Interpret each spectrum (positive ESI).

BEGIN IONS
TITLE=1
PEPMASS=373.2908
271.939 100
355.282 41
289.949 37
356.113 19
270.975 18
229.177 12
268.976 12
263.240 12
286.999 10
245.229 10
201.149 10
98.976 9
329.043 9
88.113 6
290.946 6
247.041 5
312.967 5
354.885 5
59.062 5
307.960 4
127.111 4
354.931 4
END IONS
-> Tentative composition C21H41O5+. Some main peaks are unassigned, so the spectrum may be mixed. tR 859 s.

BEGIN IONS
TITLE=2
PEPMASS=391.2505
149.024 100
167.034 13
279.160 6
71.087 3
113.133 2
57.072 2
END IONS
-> Formula candidates: C20H39O5S+, score 0.32; C23H35O5+, score 0.10. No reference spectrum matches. tR 874 s.

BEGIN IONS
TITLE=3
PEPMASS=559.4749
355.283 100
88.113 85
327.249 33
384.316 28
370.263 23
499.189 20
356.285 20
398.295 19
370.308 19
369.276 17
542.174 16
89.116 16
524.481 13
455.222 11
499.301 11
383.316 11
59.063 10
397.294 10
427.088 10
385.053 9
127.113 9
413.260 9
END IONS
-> By mass alone: 127.113 C8H15O+, 88.113 C5H14N+. Formula: undetermined. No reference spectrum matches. tR 901 s.

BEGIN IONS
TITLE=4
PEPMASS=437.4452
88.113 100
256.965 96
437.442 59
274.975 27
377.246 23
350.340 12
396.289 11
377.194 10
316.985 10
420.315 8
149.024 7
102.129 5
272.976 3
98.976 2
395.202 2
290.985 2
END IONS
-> By mass alone: 102.129 C6H16N+, 88.113 C5H14N+. Formula: undetermined. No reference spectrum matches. tR 979 s.

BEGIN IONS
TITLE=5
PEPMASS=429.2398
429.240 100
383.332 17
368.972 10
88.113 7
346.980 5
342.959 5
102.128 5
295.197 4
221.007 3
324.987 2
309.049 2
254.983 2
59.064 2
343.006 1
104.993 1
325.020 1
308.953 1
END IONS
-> By mass alone: 102.128 C6H16N+, 88.113 C5H14N+. Formula: undetermined. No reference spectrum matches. tR 992 s.

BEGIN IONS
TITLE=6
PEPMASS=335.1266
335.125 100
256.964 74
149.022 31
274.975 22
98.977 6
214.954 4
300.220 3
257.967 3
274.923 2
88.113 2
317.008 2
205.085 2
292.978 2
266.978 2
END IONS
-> Tentative composition C19H20NaO4+. tR 998 s.

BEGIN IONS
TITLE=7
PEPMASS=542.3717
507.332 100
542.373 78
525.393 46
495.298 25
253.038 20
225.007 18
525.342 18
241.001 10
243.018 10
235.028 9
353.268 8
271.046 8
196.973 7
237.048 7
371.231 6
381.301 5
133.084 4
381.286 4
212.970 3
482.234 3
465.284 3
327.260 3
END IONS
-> Losses from the precursor: NH3 to 525.342, H2O + NH3 to 507.332. Formula: undetermined. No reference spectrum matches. tR 1001 s.

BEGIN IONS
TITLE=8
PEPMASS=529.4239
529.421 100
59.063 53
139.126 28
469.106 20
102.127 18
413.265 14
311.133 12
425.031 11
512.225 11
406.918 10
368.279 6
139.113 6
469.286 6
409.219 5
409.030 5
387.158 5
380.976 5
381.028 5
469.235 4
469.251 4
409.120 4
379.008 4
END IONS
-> By mass alone: 139.113 C9H15O+, 102.127 C6H16N+. Formula: undetermined. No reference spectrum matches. tR 1007 s.

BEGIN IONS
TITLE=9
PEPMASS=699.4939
699.493 100 precursor
601.514 26 C37H70NaO4+
579.535 17 C35H72NaO4+
END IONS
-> Likely formula C37H73O8P ([M+Na]+, ion C37H73NaO8P+). Class: Glycerophospholipids. (p = 0.80). tR 1072 s.

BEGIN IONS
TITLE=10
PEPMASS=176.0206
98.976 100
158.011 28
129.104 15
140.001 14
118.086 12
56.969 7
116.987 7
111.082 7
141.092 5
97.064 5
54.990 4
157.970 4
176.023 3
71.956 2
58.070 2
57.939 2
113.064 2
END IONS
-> Losses from the precursor: H2O to 158.011. Formula: undetermined. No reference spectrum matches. tR 1080 s.

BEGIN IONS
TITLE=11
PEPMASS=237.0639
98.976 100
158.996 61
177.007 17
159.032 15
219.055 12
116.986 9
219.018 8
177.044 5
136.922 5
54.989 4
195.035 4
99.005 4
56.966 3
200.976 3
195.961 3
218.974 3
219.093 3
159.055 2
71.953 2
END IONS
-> Losses from the precursor: H2O to 219.055. Formula candidates: C6H13N4O4S+, score 0.43. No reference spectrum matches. tR 1087 s.

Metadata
Organism or sample type: Homo sapiens
Run details: material: vitreous body; method: positive mode; clinical group: retinal detachment
Project: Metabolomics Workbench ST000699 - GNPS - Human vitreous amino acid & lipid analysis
Keywords: Metabolomics Workbench, ST000699, MS analysis
MassIVE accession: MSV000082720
